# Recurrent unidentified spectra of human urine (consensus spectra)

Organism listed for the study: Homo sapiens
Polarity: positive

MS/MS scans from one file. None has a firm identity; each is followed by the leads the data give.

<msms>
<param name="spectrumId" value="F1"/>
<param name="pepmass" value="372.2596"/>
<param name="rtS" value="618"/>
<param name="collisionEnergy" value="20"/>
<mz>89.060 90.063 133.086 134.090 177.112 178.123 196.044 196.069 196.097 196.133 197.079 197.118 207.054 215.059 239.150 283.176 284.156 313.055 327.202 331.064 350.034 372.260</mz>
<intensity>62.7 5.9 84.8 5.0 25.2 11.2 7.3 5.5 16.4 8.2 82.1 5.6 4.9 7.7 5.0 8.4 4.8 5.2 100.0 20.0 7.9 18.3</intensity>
<ann>"C4H9O2+" "" "C6H13O3+" "" "C8H17O4+ (C8H21NO4 lost)" "C11H16NO+ (C5H22O7 lost)" "" "" "C10H14NO3+ (C6H24O5 lost)" "C11H18NO2+ (C5H20O6 lost)" "" "C11H17O3+ (C5H21NO5 lost)" "" "" "C10H23O6+ (C6H15NO2 lost)" "C12H27O7+ (C4H11NO lost)" "" "" "C14H31O8+ (C2H7N lost)" "" "" "C16H38NO8+ precursor"</ann>
</msms>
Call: Ion formula probably C16H38NO8+. Likely class: Organooxygen compounds. A better scan would help confirm this. Confidence 0.70.
Possible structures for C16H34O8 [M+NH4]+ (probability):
CCOCCOCCOCCOCCOCCOCCOCCO 0.30
other 0.70

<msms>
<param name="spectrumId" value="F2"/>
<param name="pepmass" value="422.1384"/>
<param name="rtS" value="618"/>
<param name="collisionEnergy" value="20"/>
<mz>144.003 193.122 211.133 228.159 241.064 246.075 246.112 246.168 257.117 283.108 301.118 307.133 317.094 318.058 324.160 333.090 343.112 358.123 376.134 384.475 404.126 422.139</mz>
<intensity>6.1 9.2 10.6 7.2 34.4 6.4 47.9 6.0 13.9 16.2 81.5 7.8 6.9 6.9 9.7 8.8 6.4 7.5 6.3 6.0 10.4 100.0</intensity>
<ann>"" "C12H17O2+" "C12H19O3+" "" "" "" "C14H16NO3+ (C5H8N2O3S lost)" "" "" "C16H15N2O3+ (C3H9NO3S lost)" "C16H17N2O4+ (C3H7NO2S lost)" "" "" "" "" "" "C18H19N2O3S+ (CH5NO3 lost)" "C18H20N3O3S+ (CH2O2 + H2O lost)" "C18H22N3O4S+ (CH2O2 lost)" "" "" "C19H24N3O6S+ precursor"</ann>
</msms>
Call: Likely formula C19H23N3O6S ([M+H]+, ion C19H24N3O6S+). Confidence 0.79.

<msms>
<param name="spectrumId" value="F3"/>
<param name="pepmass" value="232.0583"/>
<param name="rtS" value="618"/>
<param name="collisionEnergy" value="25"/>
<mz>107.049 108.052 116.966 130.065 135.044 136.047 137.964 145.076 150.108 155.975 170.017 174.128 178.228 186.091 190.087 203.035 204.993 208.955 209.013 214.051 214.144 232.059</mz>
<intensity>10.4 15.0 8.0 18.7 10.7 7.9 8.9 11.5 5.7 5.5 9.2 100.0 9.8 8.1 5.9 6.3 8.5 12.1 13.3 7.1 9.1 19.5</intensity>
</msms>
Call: Fragments with one fitting formula: 130.065 C9H8N+, 107.049 C7H7O+. Commonly read as 130.065 (indole methylene), though other structures fit. No formula scored well. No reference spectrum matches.

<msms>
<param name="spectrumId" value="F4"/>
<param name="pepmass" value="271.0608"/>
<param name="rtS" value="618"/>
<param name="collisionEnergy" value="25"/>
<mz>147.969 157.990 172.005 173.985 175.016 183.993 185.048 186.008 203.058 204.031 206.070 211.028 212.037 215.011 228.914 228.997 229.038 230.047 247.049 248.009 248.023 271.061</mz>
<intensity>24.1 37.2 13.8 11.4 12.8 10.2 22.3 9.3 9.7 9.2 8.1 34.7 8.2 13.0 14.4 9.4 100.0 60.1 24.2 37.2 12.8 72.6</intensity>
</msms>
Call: Likely iron adduct ion: FeC9H17N3O3+. Confidence 0.60.

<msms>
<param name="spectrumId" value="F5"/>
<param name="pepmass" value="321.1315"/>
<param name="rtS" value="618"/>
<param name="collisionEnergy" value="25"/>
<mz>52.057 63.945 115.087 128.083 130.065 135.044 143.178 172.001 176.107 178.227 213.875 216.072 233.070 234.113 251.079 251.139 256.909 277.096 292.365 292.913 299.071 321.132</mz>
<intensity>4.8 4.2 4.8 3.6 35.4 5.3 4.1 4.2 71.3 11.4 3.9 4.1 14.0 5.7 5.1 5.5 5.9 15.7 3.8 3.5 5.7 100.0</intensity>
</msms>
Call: Ion formula C12H26KO7+; adduct and structure open. This ion alone may not settle the call. Some main peaks are unassigned, so the spectrum may be mixed.

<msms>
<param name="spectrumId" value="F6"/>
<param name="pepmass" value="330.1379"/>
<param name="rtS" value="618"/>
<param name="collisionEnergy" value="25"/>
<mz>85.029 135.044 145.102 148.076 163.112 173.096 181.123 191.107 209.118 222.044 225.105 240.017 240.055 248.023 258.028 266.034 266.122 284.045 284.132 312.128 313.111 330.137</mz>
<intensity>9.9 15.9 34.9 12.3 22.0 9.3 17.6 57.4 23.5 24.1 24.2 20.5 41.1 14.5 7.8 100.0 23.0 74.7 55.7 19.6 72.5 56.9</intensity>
<ann>"C4H5O2+" "C8H7O2+ (C7H17NO3S lost)" "C11H13+ (C4H11NO5S lost)" "C9H10NO+ (C6H14O4S lost)" "C11H15O+ (C4H9NO4S lost)" "C12H13O+ (C3H11NO4S lost)" "C11H17O2+ (C4H7NO3S lost)" "C12H15O2+ (C3H9NO3S lost)" "C12H17O3+ (C3H7NO2S lost)" "" "" "" "" "" "" "" "C14H20NO2S+ (CH2O2 + H2O lost)" "" "C14H22NO3S+ (CH2O2 lost)" "C15H22NO4S+ (H2O lost)" "C15H21O5S+ (NH3 lost)" "C15H24NO5S+ precursor"</ann>
</msms>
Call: Ion formula C15H24NO5S+; adduct and structure open. Likely class: Carboxylic acids and derivatives. A better scan would help confirm this. Confidence 0.91.

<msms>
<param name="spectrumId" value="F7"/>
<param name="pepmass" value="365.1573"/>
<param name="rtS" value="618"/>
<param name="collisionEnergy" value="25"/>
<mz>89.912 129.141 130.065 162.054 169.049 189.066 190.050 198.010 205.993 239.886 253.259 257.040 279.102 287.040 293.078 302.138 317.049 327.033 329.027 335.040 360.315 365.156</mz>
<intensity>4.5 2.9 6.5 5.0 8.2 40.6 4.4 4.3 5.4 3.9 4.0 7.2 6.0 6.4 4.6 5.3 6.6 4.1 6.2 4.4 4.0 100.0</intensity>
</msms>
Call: Ion formula probably C14H30KO8+. This ion alone may not settle the call.

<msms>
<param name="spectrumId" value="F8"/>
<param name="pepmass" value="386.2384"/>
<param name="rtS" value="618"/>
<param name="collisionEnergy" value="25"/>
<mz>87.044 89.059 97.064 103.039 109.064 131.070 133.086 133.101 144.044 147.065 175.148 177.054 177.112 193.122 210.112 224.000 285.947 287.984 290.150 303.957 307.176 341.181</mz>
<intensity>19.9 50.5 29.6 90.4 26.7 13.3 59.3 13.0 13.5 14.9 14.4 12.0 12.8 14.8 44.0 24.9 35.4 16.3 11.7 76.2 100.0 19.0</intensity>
<ann>"C4H7O2+" "C4H9O2+" "C6H9O+" "C4H7O3+" "C7H9O+" "C6H11O3+" "C6H13O3+" "C10H13+" "" "C6H11O4+" "C13H19+" "C10H9O3+" "C8H17O4+" "C12H17O2+ (C4H19NO7 lost)" "C11H16NO3+ (C5H20O6 lost)" "" "" "" "" "" "C14H27O7+ (C2H9NO2 lost)" "C14H29O9+ (C2H7N lost)"</ann>
</msms>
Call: Ion formula C16H36NO9+; adduct and structure open. A better scan would help confirm this. Confidence 0.94.
